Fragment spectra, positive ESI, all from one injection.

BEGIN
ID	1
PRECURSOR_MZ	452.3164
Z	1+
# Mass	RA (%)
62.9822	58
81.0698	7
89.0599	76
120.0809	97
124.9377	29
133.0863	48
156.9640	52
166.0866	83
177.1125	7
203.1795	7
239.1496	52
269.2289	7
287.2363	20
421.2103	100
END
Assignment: Probably FA 20:4 amide of phenylalanine, C29H41NO3, as [M+H]+. Retention time: 7.9 min.

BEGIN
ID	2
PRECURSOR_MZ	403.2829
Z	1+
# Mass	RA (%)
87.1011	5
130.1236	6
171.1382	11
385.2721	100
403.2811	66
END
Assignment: Losses from the precursor: H2O to 385.2721. Tentative composition C23H40NaO4+. A better scan would help confirm this. Retention time: 8.0 min.

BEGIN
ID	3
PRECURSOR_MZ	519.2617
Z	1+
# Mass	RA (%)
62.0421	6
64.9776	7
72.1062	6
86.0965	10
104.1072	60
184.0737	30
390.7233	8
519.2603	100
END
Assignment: Small ions: 104.1072 C5H14NO+, 86.0965 C5H12N+. Often a marker: 104.1072 (choline); isomers are possible. Retention time: 8.4 min.

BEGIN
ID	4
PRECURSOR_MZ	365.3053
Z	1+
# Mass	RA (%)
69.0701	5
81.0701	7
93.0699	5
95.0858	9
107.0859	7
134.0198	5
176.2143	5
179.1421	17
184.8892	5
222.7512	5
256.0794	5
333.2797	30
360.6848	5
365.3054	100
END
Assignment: Losses from the precursor: CH4O to 333.2797. Tentative composition C23H41O3+. Retention time: 9.3 min.
Candidates for C23H40O3 [M+H]+, with the chance of each: CCCCCc1oc(CCCCCCCCCCC(=O)OC)c(C)c1C: 8%; other: 92%

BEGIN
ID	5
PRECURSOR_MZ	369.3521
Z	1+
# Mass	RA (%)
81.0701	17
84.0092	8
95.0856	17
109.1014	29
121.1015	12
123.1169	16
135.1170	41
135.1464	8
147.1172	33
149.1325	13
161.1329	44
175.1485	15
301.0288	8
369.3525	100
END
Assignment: Fragments: 161.1329 C12H17+, 147.1172 C11H15+, 135.1170 C10H15+, 109.1014 C8H13+. [M+H-2H2O]+ of C27H48O2; a weak lead is 5-beta-cholestan-3-beta,6-beta-diol, CC(C)CCCC(C)C1CCC2C3CC(O)C4CC(O)CCC4(C)C3CCC12C or something close to it. Likely class: Steroids and steroid derivatives. Retention time: 10.1 min.

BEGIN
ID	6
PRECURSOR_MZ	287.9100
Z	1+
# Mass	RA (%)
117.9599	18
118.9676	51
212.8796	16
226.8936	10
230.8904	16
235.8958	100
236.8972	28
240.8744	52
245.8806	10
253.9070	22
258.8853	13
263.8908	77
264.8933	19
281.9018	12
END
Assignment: Likely inorganic or metal-containing ion. Retention time: 11.9 min.

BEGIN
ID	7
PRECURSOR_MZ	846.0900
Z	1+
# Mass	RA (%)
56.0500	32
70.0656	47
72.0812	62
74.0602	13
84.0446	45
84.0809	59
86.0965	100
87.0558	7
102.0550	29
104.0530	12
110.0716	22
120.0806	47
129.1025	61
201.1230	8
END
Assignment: Small ions: 129.1025 C6H13N2O+, 120.0806 C8H10N+, 86.0965 C5H12N+, 84.0809 C5H10N+, 84.0446 C4H6NO+, 72.0812 C4H10N+, 70.0656 C4H8N+, 56.0500 C3H6N+. Often a marker: 120.0806 (phenylalanine immonium), 86.0965 (leucine or isoleucine immonium), 84.0809 (lysine or pipecolate immonium); isomers are possible. Retention time: 12.0 min.

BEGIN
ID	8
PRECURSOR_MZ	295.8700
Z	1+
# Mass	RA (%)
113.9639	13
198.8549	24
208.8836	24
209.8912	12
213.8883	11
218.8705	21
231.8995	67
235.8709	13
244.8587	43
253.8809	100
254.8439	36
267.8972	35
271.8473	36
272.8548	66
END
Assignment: Likely inorganic or metal-containing ion. Retention time: 12.0 min.

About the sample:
Organism or sample type: Mus musculus
Acquired on: Q Exactive
Run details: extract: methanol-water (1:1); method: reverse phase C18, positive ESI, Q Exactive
Study: ABX 3D Mouse Plates 1-16
Tags: 3DMouse
MassIVE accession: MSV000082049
